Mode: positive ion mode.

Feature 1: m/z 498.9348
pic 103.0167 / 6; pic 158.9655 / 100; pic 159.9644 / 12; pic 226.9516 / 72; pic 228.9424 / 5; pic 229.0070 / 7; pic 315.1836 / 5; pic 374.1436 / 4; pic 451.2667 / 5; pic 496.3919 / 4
Likely inorganic or metal-containing ion. (p = 0.80). Retention 847 s.

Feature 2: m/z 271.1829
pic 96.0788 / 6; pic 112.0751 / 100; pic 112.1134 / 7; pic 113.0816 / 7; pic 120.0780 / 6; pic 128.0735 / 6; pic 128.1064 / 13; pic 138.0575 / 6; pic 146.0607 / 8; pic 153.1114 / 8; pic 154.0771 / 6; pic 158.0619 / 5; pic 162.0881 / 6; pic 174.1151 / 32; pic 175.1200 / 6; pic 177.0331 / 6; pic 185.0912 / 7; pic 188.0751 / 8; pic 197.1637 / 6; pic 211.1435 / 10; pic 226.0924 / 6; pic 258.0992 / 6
Candidate ion formulas, none certain: C17H23N2O+ (51% of fragment height). Small ions: 112.1134 C7H14N+. Retention 525 s.

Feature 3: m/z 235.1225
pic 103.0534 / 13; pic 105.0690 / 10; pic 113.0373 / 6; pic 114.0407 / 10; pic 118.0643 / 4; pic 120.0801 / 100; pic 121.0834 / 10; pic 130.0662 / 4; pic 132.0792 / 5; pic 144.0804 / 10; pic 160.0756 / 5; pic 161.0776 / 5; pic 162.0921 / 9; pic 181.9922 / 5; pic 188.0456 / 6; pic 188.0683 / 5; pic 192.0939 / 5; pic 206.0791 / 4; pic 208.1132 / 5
Candidate ion formulas, none certain: C16H15N2+ (57% of fragment height). The first would be C16H14N2 as [M+H]+. Assuming C16H15N2+: fragments: 208.1132 C15H14N+, 144.0804 C10H10N+, 132.0792 C9H10N+, 130.0662 C9H8N+, 120.0801 C8H10N+, 118.0643 C8H8N+, 113.0373 C9H5+, 105.0690 C8H9+, 103.0534 C8H7+. Retention 519 s.

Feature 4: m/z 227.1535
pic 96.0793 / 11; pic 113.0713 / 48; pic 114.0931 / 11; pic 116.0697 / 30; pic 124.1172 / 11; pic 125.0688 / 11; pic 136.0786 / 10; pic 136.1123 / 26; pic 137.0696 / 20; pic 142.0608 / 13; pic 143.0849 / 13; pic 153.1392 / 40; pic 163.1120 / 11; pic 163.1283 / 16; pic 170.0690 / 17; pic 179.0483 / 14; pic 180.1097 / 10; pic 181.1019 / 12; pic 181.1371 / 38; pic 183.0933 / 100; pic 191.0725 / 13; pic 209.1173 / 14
Small ions: 153.1392 C9H17N2+, 114.0931 C6H12NO+. Retention 524 s.

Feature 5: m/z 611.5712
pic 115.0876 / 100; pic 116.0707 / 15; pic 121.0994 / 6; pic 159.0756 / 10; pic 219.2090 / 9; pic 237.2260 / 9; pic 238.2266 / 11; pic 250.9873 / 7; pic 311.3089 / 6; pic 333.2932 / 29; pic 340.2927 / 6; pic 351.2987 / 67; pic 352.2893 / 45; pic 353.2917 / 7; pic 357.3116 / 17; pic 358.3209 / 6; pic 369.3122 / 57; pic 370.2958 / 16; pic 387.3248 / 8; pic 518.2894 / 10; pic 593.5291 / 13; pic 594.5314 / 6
Candidate ion formulas, none certain: C37H75N2O4+ (65% of fragment height). Small ions: 116.0707 C5H10NO2+, 115.0876 C5H11N2O+. Retention 698 s.

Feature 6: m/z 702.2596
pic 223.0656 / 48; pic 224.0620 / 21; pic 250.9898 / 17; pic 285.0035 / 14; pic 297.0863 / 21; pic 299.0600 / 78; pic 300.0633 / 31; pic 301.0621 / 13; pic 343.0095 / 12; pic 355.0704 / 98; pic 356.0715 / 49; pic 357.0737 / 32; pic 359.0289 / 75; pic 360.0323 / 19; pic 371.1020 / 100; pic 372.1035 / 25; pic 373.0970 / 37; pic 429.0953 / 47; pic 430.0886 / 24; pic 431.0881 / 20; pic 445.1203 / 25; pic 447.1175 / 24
Likely siloxane background ion. (p = 0.95). Retention 715 s.

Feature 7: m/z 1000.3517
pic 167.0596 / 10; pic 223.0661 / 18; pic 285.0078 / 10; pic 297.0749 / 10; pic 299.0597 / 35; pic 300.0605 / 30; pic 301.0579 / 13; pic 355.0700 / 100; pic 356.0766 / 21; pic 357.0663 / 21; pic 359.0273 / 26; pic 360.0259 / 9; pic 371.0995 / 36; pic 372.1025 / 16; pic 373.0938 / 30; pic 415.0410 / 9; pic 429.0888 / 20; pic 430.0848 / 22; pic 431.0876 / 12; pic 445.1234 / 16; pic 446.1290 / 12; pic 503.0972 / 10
Likely siloxane background ion. (p = 0.95). Retention 810 s.

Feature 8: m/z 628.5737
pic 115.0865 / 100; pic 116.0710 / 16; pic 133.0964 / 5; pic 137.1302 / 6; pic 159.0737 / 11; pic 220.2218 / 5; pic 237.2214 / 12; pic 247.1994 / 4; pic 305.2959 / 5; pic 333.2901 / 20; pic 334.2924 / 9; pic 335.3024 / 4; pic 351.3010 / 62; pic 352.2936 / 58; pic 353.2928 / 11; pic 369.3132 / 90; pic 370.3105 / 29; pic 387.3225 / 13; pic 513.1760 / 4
Small ions: 116.0710 C5H10NO2+, 115.0865 C5H11N2O+. Retention 677 s.

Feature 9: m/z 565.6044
pic 145.0612 / 8; pic 165.0901 / 10; pic 203.0512 / 8; pic 211.1034 / 8; pic 235.0493 / 8; pic 241.1094 / 10; pic 281.2961 / 15 "C18H37N2+"; pic 282.2780 / 100 "C18H36NO+"; pic 283.2725 / 12 "C17H35N2O+"; pic 299.3005 / 15; pic 309.3307 / 15; pic 310.2701 / 8; pic 310.3114 / 99 "C20H40NO+"; pic 311.3008 / 25; pic 327.3355 / 32 "C20H43N2O+"; pic 328.3466 / 10; pic 337.0961 / 13; pic 340.1642 / 8; pic 362.1706 / 10; pic 421.1550 / 10; pic 477.2143 / 18; pic 563.3785 / 13
Ion formula probably C37H77N2O+. (p = 0.58). Retention 743 s.

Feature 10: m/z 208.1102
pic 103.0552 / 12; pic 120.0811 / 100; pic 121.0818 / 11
Candidate ion formulas, none certain: C15H14N+ (39% of fragment height). Retention 584 s.

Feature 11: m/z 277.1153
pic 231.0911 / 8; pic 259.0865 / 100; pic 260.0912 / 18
Candidate ion formulas, none certain: C14H17N2O4+ (78% of fragment height). Retention 616 s.

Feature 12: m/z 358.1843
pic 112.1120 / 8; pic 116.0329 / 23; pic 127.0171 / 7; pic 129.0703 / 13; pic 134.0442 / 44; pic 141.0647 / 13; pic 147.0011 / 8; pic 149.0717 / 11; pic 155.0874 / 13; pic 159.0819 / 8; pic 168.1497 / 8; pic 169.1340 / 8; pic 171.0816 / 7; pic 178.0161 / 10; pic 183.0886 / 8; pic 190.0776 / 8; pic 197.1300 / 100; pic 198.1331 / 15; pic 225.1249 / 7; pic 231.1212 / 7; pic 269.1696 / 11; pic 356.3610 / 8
Small ions: 116.0329 C4H6NO3+, 112.1120 C7H14N+. Retention 611 s.

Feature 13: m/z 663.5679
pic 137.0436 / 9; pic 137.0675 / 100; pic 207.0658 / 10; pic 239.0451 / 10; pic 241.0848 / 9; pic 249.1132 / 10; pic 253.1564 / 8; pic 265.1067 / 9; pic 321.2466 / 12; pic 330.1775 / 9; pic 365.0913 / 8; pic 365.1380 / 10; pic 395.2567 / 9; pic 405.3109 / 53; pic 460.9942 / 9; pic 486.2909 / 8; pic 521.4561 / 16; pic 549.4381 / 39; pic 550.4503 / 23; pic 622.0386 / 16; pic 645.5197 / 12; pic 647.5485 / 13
Candidate ion formulas, none certain: C40H75N2O5+ (76% of fragment height). Retention 687 s.

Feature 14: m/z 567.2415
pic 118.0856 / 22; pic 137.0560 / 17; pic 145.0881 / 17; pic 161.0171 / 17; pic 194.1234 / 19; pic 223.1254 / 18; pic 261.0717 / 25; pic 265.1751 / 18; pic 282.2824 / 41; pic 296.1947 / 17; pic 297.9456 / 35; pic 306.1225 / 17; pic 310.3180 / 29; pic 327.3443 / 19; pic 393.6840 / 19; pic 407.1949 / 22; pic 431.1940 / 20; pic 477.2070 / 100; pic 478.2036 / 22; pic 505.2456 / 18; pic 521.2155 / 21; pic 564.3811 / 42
Small ions: 118.0856 C5H12NO2+. Retention 1140 s.

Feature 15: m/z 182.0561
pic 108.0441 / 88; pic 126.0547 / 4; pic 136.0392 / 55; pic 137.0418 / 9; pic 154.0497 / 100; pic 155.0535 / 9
Ion formula probably C7H8N3O3+. Retention 1022 s.

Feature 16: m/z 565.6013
pic 115.0775 / 7; pic 135.0410 / 7; pic 169.1038 / 8; pic 231.1514 / 7; pic 250.9916 / 8; pic 263.2010 / 8; pic 265.1119 / 8; pic 267.1265 / 7; pic 281.2948 / 12 "C18H37N2+"; pic 282.2791 / 100 "C18H36NO+"; pic 283.2842 / 25; pic 287.2101 / 7; pic 299.3025 / 17 "C18H39N2O+"; pic 307.1152 / 6; pic 309.3329 / 11; pic 310.3087 / 77 "C20H40NO+"; pic 310.3513 / 11; pic 311.3115 / 17; pic 325.1397 / 6; pic 327.3434 / 15; pic 402.1124 / 7; pic 462.3324 / 6
Ion C37H77N2O+, likely [M+H]+ of C37H76N2O; structure open. (p = 0.90). Retention 692 s.

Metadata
Species named by the depositors: Colostethus panamansis
Mass spectrometer: maXis
Sample metadata: medium: R2A broth; extract: ethyl acetate; setting: ventral skin
Title: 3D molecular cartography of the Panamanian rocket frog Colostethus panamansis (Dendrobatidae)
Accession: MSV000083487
